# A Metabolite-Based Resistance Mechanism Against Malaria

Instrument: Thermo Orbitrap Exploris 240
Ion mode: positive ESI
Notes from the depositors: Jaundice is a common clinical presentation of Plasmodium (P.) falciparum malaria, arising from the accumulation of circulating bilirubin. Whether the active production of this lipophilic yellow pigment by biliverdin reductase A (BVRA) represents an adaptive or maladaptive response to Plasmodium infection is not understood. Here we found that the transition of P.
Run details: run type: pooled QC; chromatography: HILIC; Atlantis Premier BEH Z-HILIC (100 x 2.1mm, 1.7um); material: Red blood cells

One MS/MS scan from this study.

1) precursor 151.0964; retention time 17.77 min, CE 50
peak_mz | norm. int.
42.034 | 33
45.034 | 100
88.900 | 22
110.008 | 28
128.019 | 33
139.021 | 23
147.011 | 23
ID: [M+H]+ of C6H14O4; best candidate, uncertain: Triethylene glycol, OCCOCCOCCO. Some main peaks are unassigned, so the spectrum may be mixed. The spectrum may be mixed.
